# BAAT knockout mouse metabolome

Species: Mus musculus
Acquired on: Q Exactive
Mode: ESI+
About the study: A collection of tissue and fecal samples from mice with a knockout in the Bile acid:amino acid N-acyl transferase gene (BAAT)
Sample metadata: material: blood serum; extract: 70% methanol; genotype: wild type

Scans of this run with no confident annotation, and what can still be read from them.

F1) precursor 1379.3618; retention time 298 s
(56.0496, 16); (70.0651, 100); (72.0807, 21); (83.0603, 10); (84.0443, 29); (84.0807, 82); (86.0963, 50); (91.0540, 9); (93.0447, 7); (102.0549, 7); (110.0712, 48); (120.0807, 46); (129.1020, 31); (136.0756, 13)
Small ions: 136.0756 C8H10NO+, 129.1020 C6H13N2O+, 120.0807 C8H10N+, 110.0712 C5H8N3+, 102.0549 C4H8NO2+, 93.0447 C5H5N2+, 91.0540 C7H7+, 86.0963 C5H12N+, 84.0807 C5H10N+, 84.0443 C4H6NO+, 83.0603 C4H7N2+, 72.0807 C4H10N+, 70.0651 C4H8N+, 56.0496 C3H6N+. No confident formula. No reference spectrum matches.

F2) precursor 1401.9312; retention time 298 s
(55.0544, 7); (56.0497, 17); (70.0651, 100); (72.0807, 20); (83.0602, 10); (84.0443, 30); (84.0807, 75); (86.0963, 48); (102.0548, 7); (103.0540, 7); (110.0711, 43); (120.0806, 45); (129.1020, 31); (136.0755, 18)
Small ions: 136.0755 C8H10NO+, 129.1020 C6H13N2O+, 120.0806 C8H10N+, 110.0711 C5H8N3+, 103.0540 C8H7+, 102.0548 C4H8NO2+, 86.0963 C5H12N+, 84.0807 C5H10N+, 84.0443 C4H6NO+, 83.0602 C4H7N2+, 72.0807 C4H10N+, 70.0651 C4H8N+, 56.0497 C3H6N+, 55.0544 C4H7+. No confident formula. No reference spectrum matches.

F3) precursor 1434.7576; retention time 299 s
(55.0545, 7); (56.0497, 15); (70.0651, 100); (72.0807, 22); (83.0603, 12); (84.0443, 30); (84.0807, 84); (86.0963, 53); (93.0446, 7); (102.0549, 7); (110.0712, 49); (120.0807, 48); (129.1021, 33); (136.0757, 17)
Small ions: 136.0757 C8H10NO+, 129.1021 C6H13N2O+, 120.0807 C8H10N+, 110.0712 C5H8N3+, 102.0549 C4H8NO2+, 93.0446 C5H5N2+, 86.0963 C5H12N+, 84.0807 C5H10N+, 84.0443 C4H6NO+, 83.0603 C4H7N2+, 72.0807 C4H10N+, 70.0651 C4H8N+, 56.0497 C3H6N+, 55.0545 C4H7+. No confident formula. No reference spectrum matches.

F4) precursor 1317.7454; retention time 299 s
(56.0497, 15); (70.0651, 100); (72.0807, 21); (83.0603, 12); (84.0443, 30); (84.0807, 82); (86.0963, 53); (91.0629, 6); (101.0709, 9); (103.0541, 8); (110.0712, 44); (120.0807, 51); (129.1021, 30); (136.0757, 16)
Small ions: 136.0757 C8H10NO+, 129.1021 C6H13N2O+, 120.0807 C8H10N+, 110.0712 C5H8N3+, 103.0541 C8H7+, 101.0709 C4H9N2O+, 86.0963 C5H12N+, 84.0807 C5H10N+, 84.0443 C4H6NO+, 83.0603 C4H7N2+, 72.0807 C4H10N+, 70.0651 C4H8N+, 56.0497 C3H6N+. No confident formula. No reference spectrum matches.

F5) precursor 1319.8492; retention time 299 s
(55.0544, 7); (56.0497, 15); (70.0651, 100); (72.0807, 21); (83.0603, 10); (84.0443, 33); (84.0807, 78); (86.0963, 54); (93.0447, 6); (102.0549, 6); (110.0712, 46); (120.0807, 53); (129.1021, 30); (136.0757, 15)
Small ions: 136.0757 C8H10NO+, 129.1021 C6H13N2O+, 120.0807 C8H10N+, 110.0712 C5H8N3+, 102.0549 C4H8NO2+, 93.0447 C5H5N2+, 86.0963 C5H12N+, 84.0807 C5H10N+, 84.0443 C4H6NO+, 83.0603 C4H7N2+, 72.0807 C4H10N+, 70.0651 C4H8N+, 56.0497 C3H6N+, 55.0544 C4H7+. No confident formula. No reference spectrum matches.

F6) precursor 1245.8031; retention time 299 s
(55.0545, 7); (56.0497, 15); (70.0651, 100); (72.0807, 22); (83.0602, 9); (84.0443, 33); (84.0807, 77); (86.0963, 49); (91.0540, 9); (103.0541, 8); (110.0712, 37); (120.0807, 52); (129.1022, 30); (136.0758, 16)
Small ions: 136.0758 C8H10NO+, 129.1022 C6H13N2O+, 120.0807 C8H10N+, 110.0712 C5H8N3+, 103.0541 C8H7+, 91.0540 C7H7+, 86.0963 C5H12N+, 84.0807 C5H10N+, 84.0443 C4H6NO+, 83.0602 C4H7N2+, 72.0807 C4H10N+, 70.0651 C4H8N+, 56.0497 C3H6N+, 55.0545 C4H7+. No confident formula. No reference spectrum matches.

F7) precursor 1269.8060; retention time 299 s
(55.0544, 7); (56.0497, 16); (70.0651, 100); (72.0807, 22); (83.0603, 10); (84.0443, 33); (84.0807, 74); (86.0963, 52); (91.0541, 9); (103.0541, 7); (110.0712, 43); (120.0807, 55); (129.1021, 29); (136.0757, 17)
Small ions: 136.0757 C8H10NO+, 129.1021 C6H13N2O+, 120.0807 C8H10N+, 110.0712 C5H8N3+, 103.0541 C8H7+, 91.0541 C7H7+, 86.0963 C5H12N+, 84.0807 C5H10N+, 84.0443 C4H6NO+, 83.0603 C4H7N2+, 72.0807 C4H10N+, 70.0651 C4H8N+, 56.0497 C3H6N+, 55.0544 C4H7+. No confident formula. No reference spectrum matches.

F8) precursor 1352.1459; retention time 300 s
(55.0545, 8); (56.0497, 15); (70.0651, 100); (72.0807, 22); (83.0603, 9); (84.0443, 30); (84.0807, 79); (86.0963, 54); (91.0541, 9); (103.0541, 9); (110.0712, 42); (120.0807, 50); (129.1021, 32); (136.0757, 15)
Small ions: 136.0757 C8H10NO+, 129.1021 C6H13N2O+, 120.0807 C8H10N+, 110.0712 C5H8N3+, 103.0541 C8H7+, 91.0541 C7H7+, 86.0963 C5H12N+, 84.0807 C5H10N+, 84.0443 C4H6NO+, 83.0603 C4H7N2+, 72.0807 C4H10N+, 70.0651 C4H8N+, 56.0497 C3H6N+, 55.0545 C4H7+. No confident formula. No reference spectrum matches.

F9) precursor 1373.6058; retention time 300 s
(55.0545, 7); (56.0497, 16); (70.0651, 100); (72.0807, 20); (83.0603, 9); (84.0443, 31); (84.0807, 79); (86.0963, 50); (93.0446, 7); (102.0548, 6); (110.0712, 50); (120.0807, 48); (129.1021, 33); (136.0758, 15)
Small ions: 136.0758 C8H10NO+, 129.1021 C6H13N2O+, 120.0807 C8H10N+, 110.0712 C5H8N3+, 102.0548 C4H8NO2+, 93.0446 C5H5N2+, 86.0963 C5H12N+, 84.0807 C5H10N+, 84.0443 C4H6NO+, 83.0603 C4H7N2+, 72.0807 C4H10N+, 70.0651 C4H8N+, 56.0497 C3H6N+, 55.0545 C4H7+. No confident formula. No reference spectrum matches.

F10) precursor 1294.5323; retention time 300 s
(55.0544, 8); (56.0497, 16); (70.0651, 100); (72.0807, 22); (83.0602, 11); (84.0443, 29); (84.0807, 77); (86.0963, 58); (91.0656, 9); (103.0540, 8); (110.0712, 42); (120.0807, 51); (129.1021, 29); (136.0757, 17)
Small ions: 136.0757 C8H10NO+, 129.1021 C6H13N2O+, 120.0807 C8H10N+, 110.0712 C5H8N3+, 103.0540 C8H7+, 86.0963 C5H12N+, 84.0807 C5H10N+, 84.0443 C4H6NO+, 83.0602 C4H7N2+, 72.0807 C4H10N+, 70.0651 C4H8N+, 56.0497 C3H6N+, 55.0544 C4H7+. No confident formula. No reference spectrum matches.

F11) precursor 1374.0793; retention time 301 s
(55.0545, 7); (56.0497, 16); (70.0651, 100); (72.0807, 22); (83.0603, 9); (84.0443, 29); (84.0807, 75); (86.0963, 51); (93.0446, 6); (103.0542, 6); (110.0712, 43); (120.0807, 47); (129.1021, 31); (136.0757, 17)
Small ions: 136.0757 C8H10NO+, 129.1021 C6H13N2O+, 120.0807 C8H10N+, 110.0712 C5H8N3+, 103.0542 C8H7+, 93.0446 C5H5N2+, 86.0963 C5H12N+, 84.0807 C5H10N+, 84.0443 C4H6NO+, 83.0603 C4H7N2+, 72.0807 C4H10N+, 70.0651 C4H8N+, 56.0497 C3H6N+, 55.0545 C4H7+. No confident formula. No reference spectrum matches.

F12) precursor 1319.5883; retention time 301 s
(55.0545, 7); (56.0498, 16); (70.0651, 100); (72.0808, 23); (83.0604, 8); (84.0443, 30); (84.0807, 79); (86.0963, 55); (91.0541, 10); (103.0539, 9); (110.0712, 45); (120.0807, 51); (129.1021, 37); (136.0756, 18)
Small ions: 136.0756 C8H10NO+, 129.1021 C6H13N2O+, 120.0807 C8H10N+, 110.0712 C5H8N3+, 103.0539 C8H7+, 91.0541 C7H7+, 86.0963 C5H12N+, 84.0807 C5H10N+, 84.0443 C4H6NO+, 83.0604 C4H7N2+, 72.0808 C4H10N+, 70.0651 C4H8N+, 56.0498 C3H6N+, 55.0545 C4H7+. No confident formula. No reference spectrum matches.

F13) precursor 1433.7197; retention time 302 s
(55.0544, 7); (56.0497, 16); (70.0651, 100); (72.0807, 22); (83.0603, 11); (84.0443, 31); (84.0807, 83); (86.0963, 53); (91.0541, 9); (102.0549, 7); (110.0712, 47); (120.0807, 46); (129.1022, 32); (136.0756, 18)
Small ions: 136.0756 C8H10NO+, 129.1022 C6H13N2O+, 120.0807 C8H10N+, 110.0712 C5H8N3+, 102.0549 C4H8NO2+, 91.0541 C7H7+, 86.0963 C5H12N+, 84.0807 C5H10N+, 84.0443 C4H6NO+, 83.0603 C4H7N2+, 72.0807 C4H10N+, 70.0651 C4H8N+, 56.0497 C3H6N+, 55.0544 C4H7+. No confident formula. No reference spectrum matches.

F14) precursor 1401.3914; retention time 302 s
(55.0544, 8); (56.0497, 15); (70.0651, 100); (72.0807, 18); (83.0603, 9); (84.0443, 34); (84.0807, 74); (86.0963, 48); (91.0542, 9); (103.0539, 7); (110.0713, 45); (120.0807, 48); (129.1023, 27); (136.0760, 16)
Small ions: 136.0760 C8H10NO+, 129.1023 C6H13N2O+, 120.0807 C8H10N+, 110.0713 C5H8N3+, 103.0539 C8H7+, 91.0542 C7H7+, 86.0963 C5H12N+, 84.0807 C5H10N+, 84.0443 C4H6NO+, 83.0603 C4H7N2+, 72.0807 C4H10N+, 70.0651 C4H8N+, 56.0497 C3H6N+, 55.0544 C4H7+. No confident formula. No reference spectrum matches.

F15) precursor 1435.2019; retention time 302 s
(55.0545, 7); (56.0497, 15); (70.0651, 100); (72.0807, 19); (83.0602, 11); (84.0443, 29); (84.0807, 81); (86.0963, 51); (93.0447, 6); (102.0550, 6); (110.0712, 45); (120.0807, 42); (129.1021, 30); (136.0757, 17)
Small ions: 136.0757 C8H10NO+, 129.1021 C6H13N2O+, 120.0807 C8H10N+, 110.0712 C5H8N3+, 102.0550 C4H8NO2+, 93.0447 C5H5N2+, 86.0963 C5H12N+, 84.0807 C5H10N+, 84.0443 C4H6NO+, 83.0602 C4H7N2+, 72.0807 C4H10N+, 70.0651 C4H8N+, 56.0497 C3H6N+, 55.0545 C4H7+. No confident formula. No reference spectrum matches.
